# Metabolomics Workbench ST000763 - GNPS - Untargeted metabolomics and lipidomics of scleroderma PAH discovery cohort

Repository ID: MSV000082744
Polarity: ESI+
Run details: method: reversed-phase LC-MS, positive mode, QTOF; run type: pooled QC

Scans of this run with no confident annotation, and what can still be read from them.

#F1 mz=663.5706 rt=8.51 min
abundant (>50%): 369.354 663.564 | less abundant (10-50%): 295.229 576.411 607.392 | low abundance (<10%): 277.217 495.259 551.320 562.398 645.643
Formula candidates: C40H75N2O5+ 0.15. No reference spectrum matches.

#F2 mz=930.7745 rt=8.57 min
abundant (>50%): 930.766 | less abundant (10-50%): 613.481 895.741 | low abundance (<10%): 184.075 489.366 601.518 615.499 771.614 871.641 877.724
Mass differences fit H2O + NH3 to 895.741. Formula: undetermined. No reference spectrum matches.

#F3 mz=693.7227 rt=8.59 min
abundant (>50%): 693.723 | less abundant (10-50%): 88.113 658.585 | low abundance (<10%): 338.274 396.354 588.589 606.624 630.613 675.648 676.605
Reads as inorganic or metal-containing ion. This scan alone may not settle the call.

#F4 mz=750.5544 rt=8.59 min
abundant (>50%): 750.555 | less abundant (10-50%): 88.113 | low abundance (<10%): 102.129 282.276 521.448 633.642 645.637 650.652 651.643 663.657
Small ions: 102.129 C6H16N+, 88.113 C5H14N+. Formula: undetermined. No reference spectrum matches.

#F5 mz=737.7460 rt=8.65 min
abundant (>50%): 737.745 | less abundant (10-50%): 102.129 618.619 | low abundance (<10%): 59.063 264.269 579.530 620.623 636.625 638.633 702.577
Small ions: 102.129 C6H16N+. Formula candidates: C47H97N2O3+ 0.16. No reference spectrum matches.

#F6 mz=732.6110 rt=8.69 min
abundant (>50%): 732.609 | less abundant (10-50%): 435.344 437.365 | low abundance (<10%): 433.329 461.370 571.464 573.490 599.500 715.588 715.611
Ion formula C45H82NO6+; adduct and structure open.
Annotated peaks: 732.609: precursor; 715.611: C45H81NO5+•; 715.588: C45H79O6+ (NH3 lost); 573.490: C37H65O4+; 571.464: C36H61NO4+•; 437.365: C27H49O4+; 433.329: C27H45O4+

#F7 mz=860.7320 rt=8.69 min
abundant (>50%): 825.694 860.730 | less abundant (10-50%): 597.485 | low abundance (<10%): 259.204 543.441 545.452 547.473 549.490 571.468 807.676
Likely formula C53H94O7 ([M+NH4]+, ion C53H98NO7+). Class: Glycerolipids.
Annotated peaks: 860.730: precursor; 825.694: C53H93O6+ (H2O + NH3 lost); 547.473: C35H63O4+

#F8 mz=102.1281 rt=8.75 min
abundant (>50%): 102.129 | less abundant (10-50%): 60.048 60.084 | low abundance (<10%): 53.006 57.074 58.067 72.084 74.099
Best ion formula, uncertain: C6H16N+.

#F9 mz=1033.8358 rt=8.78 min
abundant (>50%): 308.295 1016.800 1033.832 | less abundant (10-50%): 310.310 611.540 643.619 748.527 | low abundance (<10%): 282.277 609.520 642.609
Best ion formula, uncertain: C61H114N2O8P+.
Annotated peaks: 1033.832: precursor; 1016.800: C61H111NO8P+ (NH3 lost); 748.527: C43H75NO7P+; 310.310: C20H40NO+; 308.295: C20H38NO+
Candidates for C61H110NO8P [M+NH4]+, with the chance of each: CCC=CCC=CCC=CCC=CCC=CCCCCCCCCCCCCCCCCCCCCCC(=O)OCC(O)COP(=O)(O)OCCNC(=O)CCCCCCCCCC=CCCCCCC 0.14; CCCCC=CCCCCCCCCCCCCOCC(COP(=O)(O)OCCNC(=O)CCCCCCCCCC=CCCCCCC)OC(=O)CCCC=CCC=CCC=CCC=CCCCCC 0.12; none of these 0.74

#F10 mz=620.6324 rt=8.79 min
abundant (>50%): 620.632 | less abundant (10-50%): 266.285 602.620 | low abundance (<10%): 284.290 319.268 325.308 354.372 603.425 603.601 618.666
Best ion formula, uncertain: C41H82NO2+. This scan alone may not settle the call.

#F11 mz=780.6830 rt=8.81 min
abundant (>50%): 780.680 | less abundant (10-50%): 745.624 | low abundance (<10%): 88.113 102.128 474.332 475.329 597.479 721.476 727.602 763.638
Small ions: 102.128 C6H16N+, 88.113 C5H14N+. Formula: undetermined. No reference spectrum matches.

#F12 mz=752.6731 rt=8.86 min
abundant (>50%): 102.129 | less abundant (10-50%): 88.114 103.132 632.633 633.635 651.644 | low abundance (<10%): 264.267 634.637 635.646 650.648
Best ion formula, uncertain: C46H90NO6+. This scan alone may not settle the call.
Annotated peaks: 650.648: C42H84NO3+; 632.633: C42H82NO2+

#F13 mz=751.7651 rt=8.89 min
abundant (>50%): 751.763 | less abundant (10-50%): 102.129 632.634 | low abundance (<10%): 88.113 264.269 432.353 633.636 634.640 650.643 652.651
Small ions: 102.129 C6H16N+. Formula candidates: C48H99N2O3+ 0.29. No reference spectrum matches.

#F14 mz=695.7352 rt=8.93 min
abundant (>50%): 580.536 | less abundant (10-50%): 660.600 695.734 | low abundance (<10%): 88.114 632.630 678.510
Reads as inorganic or metal-containing ion.

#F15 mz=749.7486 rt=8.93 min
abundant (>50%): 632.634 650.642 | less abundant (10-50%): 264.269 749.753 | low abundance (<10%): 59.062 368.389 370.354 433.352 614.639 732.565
Likely the lipid Cer 48:2;O2 (C48H93NO3, [M+NH4]+).
Annotated peaks: 749.753: precursor; 650.642: C42H84NO3+ (C6H13N lost); 632.634: C42H82NO2+; 368.389: C24H50NO+; 264.269: C18H34N+; 59.062: C2H7N2+

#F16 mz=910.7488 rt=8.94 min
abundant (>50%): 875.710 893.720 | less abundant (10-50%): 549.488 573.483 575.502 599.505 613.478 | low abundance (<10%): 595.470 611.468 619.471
Likely formula C57H96O7 ([M+NH4]+, ion C57H100NO7+).
Annotated peaks: 893.720: C57H97O7+ (NH3 lost); 875.710: C57H95O6+ (H2O + NH3 lost); 611.468: C39H63O5+; 599.505: C39H67O4+; 595.470: C39H63O4+; 575.502: C37H67O4+; 549.488: C35H65O4+

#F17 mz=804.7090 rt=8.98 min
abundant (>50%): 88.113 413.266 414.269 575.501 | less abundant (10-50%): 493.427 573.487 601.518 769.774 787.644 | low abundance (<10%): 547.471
Best ion formula, uncertain: C50H94NO6+.

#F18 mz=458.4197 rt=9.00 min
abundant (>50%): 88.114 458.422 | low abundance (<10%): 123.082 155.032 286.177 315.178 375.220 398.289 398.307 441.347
Small ions: 88.114 C5H14N+. Formula candidates: C27H56NO4+ 0.29. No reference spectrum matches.

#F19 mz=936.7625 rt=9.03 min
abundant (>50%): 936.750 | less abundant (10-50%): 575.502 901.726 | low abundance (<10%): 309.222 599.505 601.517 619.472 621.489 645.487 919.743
Best ion formula, uncertain: C59H102NO7+.
Annotated peaks: 919.743: C59H99O7+ (NH3 lost); 901.726: C59H97O6+ (H2O + NH3 lost); 621.489: C41H65O4+; 619.472: C41H63O4+; 601.517: C39H69O4+; 599.505: C39H67O4+; 575.502: C37H67O4+; 309.222: C22H29O+

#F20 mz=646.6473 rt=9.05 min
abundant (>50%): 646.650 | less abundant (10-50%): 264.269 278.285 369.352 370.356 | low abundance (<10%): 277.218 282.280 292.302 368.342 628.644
Best ion formula, uncertain: C43H84NO2+.

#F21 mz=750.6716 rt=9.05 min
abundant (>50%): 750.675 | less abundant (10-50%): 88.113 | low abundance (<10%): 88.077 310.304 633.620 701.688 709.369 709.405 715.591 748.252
Small ions: 88.113 C5H14N+. Formula candidates: C43H93NO6P+ 0.24; C50H88NO3+ 0.15. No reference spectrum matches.

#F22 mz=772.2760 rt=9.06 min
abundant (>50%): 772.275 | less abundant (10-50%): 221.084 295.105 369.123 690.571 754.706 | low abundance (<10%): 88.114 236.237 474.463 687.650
Reads as siloxane background ion. This scan alone may not settle the call.

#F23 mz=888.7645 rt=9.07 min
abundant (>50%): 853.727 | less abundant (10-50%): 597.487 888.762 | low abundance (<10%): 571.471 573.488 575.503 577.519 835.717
Likely formula C55H98O7 ([M+NH4]+, ion C55H102NO7+). Class: Glycerolipids.
Annotated peaks: 888.762: precursor; 853.727: C55H97O6+ (H2O + NH3 lost); 835.717: C55H95O5+ (2 H2O + NH3 lost); 577.519: C37H69O4+; 575.503: C37H67O4+; 573.488: C37H65O4+; 571.471: C37H63O4+

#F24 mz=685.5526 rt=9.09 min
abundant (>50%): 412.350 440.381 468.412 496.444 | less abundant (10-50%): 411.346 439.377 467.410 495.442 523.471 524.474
Ion formula C45H74NaO3+; adduct and structure open. This ion alone may not settle the call. Much of the strong signal is not assigned to this ion.

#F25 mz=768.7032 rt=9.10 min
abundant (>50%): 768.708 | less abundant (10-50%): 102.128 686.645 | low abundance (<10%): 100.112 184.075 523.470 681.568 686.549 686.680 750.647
Small ions: 102.128 C6H16N+, 100.112 C6H14N+. Formula: undetermined. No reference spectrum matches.

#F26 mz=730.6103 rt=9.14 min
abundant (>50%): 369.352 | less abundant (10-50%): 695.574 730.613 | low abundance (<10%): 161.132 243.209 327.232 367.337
Likely the lipid CE 22:6;O (C49H76O3, [M+NH4]+).
Annotated peaks: 730.613: precursor; 695.574: C49H75O2+ (H2O + NH3 lost); 369.352: C27H45+

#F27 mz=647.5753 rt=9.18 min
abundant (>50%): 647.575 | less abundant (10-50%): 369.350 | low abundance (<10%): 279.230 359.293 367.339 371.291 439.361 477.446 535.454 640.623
Likely formula C45H74O2 ([M+H]+, ion C45H75O2+). This scan alone may not settle the call.
Annotated peaks: 647.575: precursor; 535.454: C37H59O2+; 477.446: C35H57+; 439.361: C30H47O2+; 369.350: C27H45+; 367.339: C27H43+; 359.293: C24H39O2+

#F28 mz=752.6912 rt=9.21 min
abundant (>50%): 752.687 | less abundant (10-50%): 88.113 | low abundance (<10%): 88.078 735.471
Small ions: 88.113 C5H14N+. Formula candidates: C50H90NO3+ 0.78. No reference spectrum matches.

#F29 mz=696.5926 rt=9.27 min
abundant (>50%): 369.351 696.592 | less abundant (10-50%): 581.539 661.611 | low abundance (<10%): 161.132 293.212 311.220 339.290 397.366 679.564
Likely formula C45H74O4 ([M+NH4]+, ion C45H78NO4+).
Annotated peaks: 696.592: precursor; 679.564: C45H75O4+ (NH3 lost); 397.366: C25H49O3+; 369.351: C27H45+; 339.290: C21H39O3+; 293.212: C18H29O3+

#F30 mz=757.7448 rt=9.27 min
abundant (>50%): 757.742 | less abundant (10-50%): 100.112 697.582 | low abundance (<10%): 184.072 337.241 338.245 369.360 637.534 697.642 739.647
Small ions: 100.112 C6H14N+. Formula: undetermined. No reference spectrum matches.
